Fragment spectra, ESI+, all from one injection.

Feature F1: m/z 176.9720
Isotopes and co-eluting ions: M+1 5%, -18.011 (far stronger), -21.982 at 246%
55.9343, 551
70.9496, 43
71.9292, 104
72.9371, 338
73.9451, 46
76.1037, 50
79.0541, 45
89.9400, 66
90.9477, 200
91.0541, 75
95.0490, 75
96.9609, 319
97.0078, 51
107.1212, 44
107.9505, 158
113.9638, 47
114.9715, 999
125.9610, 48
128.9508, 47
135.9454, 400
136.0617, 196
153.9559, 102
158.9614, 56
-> Reads as inorganic or metal-containing ion. Retention 12.7 min. Energy setting: 35.

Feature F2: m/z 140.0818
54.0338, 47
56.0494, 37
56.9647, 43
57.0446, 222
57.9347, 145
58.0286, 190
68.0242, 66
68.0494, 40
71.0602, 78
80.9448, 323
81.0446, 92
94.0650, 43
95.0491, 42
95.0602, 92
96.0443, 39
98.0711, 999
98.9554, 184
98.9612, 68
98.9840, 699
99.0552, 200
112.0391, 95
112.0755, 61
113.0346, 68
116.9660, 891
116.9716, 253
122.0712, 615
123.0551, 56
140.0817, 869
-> Likely formula C6H9N3O ([M+H]+, ion C6H10N3O+). The spectrum may be mixed. Retention 12.8 min. Energy setting: 35.

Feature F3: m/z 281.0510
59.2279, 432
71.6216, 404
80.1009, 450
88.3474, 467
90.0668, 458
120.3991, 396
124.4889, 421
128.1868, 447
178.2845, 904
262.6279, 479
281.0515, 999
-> Reads as siloxane background ion. A better scan would help confirm this. Retention 13.4 min. Energy setting: 35.

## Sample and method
Species: Homo sapiens
Instrument: Thermo Orbitrap Fusion Lumos Tribrid
Method: reversed-phase positive mode
Material: pre-infusion CD19 CAR-T cells
Clinical group: leukemia
Sample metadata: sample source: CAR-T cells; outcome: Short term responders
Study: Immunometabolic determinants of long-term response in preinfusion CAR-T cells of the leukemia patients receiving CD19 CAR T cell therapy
